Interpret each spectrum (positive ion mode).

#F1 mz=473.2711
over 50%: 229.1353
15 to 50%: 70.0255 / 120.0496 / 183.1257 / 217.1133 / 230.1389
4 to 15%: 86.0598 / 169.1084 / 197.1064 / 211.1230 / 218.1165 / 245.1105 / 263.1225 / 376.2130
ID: Fragments with one fitting formula: 169.1084 C7H13N4O+, 86.0598 C4H8NO+. Elutes at 3.0 min.

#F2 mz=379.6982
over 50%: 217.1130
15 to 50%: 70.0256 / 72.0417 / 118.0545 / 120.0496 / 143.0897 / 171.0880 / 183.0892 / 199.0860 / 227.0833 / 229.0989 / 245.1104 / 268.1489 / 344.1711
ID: Not annotated. Elutes at 3.0 min.

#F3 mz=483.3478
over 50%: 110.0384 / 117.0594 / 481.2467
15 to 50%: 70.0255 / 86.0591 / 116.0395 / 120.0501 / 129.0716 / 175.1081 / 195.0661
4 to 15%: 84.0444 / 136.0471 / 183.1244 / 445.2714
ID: Tentative composition C31H47O4+. A better scan would help confirm this. Some main peaks are unassigned, so the spectrum may be mixed. Elutes at 4.0 min.

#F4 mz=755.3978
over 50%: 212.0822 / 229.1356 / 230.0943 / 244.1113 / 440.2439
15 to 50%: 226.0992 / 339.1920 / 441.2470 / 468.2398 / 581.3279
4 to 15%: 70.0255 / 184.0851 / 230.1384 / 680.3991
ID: No annotation. Elutes at 2.8 min.

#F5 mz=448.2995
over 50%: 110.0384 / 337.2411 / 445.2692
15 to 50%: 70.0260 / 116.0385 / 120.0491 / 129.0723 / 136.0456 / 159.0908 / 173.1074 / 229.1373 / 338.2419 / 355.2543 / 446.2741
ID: Fragments with one fitting formula: 173.1074 C11H13N2+. Elutes at 4.0 min.

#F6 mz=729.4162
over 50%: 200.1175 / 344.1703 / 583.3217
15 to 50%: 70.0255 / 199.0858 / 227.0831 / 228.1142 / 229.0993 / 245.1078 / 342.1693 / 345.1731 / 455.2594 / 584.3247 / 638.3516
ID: Losses from the precursor: C3H9NO2 to 638.3516. Elutes at 3.7 min.

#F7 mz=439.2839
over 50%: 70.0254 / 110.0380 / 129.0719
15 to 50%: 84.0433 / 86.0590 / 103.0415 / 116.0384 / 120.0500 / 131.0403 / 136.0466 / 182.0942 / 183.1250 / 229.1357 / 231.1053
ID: Not annotated. Elutes at 3.8 min.

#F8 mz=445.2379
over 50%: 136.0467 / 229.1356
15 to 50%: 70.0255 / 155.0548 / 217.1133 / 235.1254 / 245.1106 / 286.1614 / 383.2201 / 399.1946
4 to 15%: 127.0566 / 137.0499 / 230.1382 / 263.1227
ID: Reads as magnesium adduct ion (MgC17H38N2O8Na+). Elutes at 3.3 min.

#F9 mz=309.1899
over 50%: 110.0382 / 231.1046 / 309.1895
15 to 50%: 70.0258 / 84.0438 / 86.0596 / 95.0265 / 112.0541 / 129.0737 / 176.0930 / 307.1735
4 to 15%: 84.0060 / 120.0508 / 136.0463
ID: Fragments with one fitting formula: 86.0596 C4H8NO+, 84.0438 C4H6NO+. Possible markers: 84.0438 (glutamate or glutamine fragment). Elutes at 4.0 min.

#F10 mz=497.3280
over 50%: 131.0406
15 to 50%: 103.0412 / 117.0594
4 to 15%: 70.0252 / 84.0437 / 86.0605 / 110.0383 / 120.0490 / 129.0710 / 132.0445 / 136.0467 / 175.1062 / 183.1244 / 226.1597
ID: Tentative composition C31H45O5+. This ion alone may not settle the call. Some main peaks are unassigned, so the spectrum may be mixed. Elutes at 4.0 min.

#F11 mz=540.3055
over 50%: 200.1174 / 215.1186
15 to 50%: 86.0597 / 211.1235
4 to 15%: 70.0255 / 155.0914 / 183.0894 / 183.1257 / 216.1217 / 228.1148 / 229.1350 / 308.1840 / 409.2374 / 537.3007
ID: Fragments with one fitting formula: 86.0597 C4H8NO+. Elutes at 3.0 min.

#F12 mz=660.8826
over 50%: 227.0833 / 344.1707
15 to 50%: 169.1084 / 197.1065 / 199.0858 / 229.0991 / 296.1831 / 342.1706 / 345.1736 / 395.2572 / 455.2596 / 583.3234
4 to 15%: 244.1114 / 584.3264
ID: Fragments with one fitting formula: 169.1084 C7H13N4O+. Elutes at 3.5 min.

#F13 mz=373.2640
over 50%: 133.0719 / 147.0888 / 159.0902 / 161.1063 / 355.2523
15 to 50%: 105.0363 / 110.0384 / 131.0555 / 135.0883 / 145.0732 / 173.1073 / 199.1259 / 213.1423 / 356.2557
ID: Losses from the precursor: H2O to 355.2523. Fragments with one fitting formula: 173.1073 C11H13N2+. Elutes at 4.1 min.

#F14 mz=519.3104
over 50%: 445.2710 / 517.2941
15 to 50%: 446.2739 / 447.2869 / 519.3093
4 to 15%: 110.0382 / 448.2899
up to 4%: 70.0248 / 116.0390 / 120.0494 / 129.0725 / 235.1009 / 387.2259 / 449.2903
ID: Likely formula C31H44O5 ([M+Na]+, ion C31H44NaO5+). Class: Prenol lipids. Elutes at 4.1 min.
Annotated peaks: 519.3093 C31H44NaO5+ (precursor) | 447.2869 C28H40NaO3+ | 445.2710 C28H38NaO3+

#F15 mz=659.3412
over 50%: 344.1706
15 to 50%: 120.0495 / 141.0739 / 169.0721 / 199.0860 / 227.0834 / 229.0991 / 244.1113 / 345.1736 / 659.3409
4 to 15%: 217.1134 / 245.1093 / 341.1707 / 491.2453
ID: Tentative composition C32H47N6O9+. This spectrum alone may not be enough to confirm it. Elutes at 2.9 min.
Annotated peaks: 659.3409 C32H47N6O9+ (precursor) | 245.1093 C5H17N4O7+ | 244.1113 C18H14N+ | 199.0860 C12H11N2O+ | 169.0721 C6H9N4O2+
Candidates for C32H46N6O9 [M+H]+, with the chance of each: CC(N)C(=O)N1CCCC1C(=O)NC(Cc1ccccc1)C(=O)N1CCCC1C(=O)NC(CCC(=O)O)C(=O)NC(C(=O)O)C(C)C (in silico) 13% | not listed 87%

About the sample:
Source: Paenibacillus
Acquired on: impact HD
Medium: BHI
Time: 48 h
Treatment: no additive
Material: bacterial culture extract
Study: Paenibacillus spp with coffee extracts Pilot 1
Tags: Paenibacillus, Coffee
